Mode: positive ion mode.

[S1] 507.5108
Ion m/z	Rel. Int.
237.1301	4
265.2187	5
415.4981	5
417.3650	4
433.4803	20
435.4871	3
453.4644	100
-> Ion formula probably C34H67O2+. This scan alone may not settle the call. Elutes at 70.7 min.
Peak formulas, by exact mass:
  453.4644 C30H61O2+

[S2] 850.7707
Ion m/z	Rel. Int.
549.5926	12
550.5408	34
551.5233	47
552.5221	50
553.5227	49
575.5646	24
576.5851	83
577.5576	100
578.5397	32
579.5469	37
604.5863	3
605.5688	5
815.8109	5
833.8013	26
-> Ion formula probably C53H102NO6+. The selected precursor is its M+2 isotope peak. Elutes at 70.8 min.

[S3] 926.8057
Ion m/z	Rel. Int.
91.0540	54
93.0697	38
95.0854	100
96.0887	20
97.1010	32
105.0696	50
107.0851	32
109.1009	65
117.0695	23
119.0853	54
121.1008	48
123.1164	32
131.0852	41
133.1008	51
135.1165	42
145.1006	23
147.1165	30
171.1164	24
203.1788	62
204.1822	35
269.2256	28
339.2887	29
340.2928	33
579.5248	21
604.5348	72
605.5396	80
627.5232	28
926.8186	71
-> Ion formula probably C59H106NO6+. Class: Glycerolipids. The selected precursor is its M+2 isotope peak. Elutes at 70.8 min.

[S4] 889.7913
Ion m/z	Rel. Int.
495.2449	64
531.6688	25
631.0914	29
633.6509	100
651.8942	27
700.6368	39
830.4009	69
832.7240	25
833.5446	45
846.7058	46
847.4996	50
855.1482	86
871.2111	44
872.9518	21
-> Ion formula probably C55H105N2O6+. This ion alone may not settle the call. Elutes at 70.9 min.

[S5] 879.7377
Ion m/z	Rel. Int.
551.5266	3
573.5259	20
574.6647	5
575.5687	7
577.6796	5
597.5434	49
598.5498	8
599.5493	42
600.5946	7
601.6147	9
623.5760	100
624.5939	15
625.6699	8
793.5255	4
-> Likely formula C55H100O6 ([M+Na]+, ion C55H100NaO6+). Class: Glycerolipids. This scan alone may not settle the call. Elutes at 71.0 min.
Peak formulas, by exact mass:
  597.5434 C37H73O5+
  623.5760 C43H75O2+

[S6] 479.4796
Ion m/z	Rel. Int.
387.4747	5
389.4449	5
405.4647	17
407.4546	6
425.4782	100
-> Ion formula probably C32H63O2+. This scan alone may not settle the call. Some main peaks are unassigned, so the spectrum may be mixed. Elutes at 71.0 min.

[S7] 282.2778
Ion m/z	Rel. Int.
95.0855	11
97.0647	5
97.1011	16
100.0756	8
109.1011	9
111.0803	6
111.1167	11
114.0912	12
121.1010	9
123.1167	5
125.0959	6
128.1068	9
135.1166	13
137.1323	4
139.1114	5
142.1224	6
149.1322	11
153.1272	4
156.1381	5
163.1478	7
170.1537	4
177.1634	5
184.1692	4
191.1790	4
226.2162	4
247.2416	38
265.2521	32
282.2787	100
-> A weak lead: FA 18:1 amide, C18H35NO, [M+H]+. Elutes at 71.1 min.
Peak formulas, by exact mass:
  95.0855 C7H11+
  97.0647 C6H9O+
  97.1011 C7H13+
  100.0756 C5H10NO+
  109.1011 C8H13+
  111.0803 C7H11O+
  111.1167 C8H15+
  114.0912 C6H12NO+
  121.1010 C9H13+
  123.1167 C9H15+
  125.0959 C8H13O+
  128.1068 C7H14NO+
  135.1166 C10H15+
  137.1323 C10H17+
  139.1114 C9H15O+
  142.1224 C8H16NO+
  149.1322 C11H17+
  153.1272 C10H17O+
  156.1381 C9H18NO+
  170.1537 C10H20NO+
  184.1692 C11H22NO+
  226.2162 C14H28NO+
  247.2416 C18H31+
  265.2521 C18H33O+
  282.2787 C18H36NO+ precursor

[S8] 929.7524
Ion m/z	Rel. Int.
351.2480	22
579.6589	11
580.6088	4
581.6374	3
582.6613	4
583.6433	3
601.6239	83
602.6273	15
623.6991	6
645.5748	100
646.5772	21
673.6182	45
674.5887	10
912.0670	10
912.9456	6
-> Composition C59H102NaO6+; not identified further. This scan alone may not settle the call. Elutes at 71.1 min.

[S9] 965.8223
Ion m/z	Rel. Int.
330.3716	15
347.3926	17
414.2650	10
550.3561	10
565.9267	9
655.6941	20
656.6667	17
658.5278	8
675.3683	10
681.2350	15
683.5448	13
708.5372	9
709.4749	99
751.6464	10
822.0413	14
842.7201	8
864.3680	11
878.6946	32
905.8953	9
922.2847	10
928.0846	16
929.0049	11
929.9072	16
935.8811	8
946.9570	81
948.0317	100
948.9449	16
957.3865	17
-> Ion formula probably C61H109N2O6+. This ion alone may not settle the call. Elutes at 71.1 min.

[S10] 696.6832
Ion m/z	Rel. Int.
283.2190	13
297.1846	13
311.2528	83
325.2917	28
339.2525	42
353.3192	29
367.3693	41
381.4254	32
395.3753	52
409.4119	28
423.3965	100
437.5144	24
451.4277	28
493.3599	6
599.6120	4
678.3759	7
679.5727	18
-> Ion formula probably C44H90NO4+. Some main peaks are unassigned, so the spectrum may be mixed. Elutes at 71.2 min.

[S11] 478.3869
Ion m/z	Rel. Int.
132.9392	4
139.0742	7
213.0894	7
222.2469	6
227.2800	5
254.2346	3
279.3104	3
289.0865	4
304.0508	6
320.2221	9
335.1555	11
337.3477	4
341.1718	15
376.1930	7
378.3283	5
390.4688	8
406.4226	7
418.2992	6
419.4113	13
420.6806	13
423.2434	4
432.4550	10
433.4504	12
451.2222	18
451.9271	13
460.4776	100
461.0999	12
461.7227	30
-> Ion formula probably C29H52NO4+. Elutes at 71.2 min.

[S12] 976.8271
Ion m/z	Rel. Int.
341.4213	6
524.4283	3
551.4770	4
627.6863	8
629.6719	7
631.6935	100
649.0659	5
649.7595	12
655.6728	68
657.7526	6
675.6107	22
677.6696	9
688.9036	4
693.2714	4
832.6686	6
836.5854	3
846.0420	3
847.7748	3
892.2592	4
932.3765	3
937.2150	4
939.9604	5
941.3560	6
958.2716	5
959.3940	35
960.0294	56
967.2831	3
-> Ion formula probably C63H110NO6+. Elutes at 71.3 min.

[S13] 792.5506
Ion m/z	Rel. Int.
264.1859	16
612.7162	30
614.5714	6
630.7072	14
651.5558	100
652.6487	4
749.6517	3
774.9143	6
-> Ion formula probably C45H79NO8P+. Elutes at 71.4 min.

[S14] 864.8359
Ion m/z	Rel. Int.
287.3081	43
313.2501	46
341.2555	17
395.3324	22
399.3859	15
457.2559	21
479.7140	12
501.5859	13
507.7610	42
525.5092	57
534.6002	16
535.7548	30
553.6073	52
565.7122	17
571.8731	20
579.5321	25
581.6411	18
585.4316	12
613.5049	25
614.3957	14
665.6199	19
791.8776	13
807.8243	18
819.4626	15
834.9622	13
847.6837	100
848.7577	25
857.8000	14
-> Ion formula probably C55H110NO5+. This scan alone may not settle the call. Elutes at 71.4 min.

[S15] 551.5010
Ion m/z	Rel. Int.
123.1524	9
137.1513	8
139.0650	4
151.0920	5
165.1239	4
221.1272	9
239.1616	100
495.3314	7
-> Composition C35H67O4+; not identified further. This scan alone may not settle the call. Elutes at 71.4 min.

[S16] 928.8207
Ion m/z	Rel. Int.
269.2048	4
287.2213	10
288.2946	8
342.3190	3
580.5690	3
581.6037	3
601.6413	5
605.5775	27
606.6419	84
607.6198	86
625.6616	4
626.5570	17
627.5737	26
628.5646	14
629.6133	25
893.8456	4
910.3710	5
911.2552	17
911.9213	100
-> Ion formula probably C59H108NO6+. The selected precursor is its M+2 isotope peak. Elutes at 71.5 min.

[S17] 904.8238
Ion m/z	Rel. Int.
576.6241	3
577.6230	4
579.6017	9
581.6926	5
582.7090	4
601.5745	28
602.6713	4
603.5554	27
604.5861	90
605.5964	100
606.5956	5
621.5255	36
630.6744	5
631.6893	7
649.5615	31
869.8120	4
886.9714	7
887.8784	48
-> Ion formula probably C57H110NO6+. This scan alone may not settle the call. Elutes at 71.5 min.

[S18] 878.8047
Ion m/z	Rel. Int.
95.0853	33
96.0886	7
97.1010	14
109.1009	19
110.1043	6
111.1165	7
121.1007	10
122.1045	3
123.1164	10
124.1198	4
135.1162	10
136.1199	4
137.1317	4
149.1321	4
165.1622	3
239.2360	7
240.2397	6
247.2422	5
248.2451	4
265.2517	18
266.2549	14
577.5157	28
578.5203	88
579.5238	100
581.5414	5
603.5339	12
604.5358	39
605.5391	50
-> Ion formula probably C55H106NO6+. The selected precursor is its M+2 isotope peak. Elutes at 71.5 min.

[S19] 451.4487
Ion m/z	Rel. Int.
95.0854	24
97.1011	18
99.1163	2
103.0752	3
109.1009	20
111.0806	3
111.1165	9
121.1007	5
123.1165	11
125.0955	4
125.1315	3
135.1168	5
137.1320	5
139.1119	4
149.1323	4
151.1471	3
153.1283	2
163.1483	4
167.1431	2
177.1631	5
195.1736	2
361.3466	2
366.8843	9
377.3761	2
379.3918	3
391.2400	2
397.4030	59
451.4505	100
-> Ion formula probably C30H59O2+. This scan alone may not settle the call. Elutes at 71.8 min.
Peak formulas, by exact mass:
  95.0854 C7H11+
  97.1011 C7H13+
  103.0752 C5H11O2+
  109.1009 C8H13+
  111.0806 C7H11O+
  111.1165 C8H15+
  121.1007 C9H13+
  123.1165 C9H15+
  125.0955 C8H13O+
  125.1315 C9H17+
  135.1168 C10H15+
  137.1320 C10H17+
  139.1119 C9H15O+
  149.1323 C11H17+
  151.1471 C11H19+
  163.1483 C12H19+
  177.1631 C13H21+
  379.3918 C26H51O+
  397.4030 C26H53O2+
  451.4505 C30H59O2+ precursor

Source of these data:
Species: Mus musculus
Acquired on: LTQ Orbitrap Velos
Study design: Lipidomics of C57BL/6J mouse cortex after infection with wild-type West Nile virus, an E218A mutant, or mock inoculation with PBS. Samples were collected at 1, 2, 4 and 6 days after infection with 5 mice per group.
Time: 1 days
Method: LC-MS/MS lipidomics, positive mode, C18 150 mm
Material: brain cortex
Extract: MPLEx chloroform/methanol, lipid phase
Treatment: West Nile virus E218A mutant
Strain: C57BL/6J
Project: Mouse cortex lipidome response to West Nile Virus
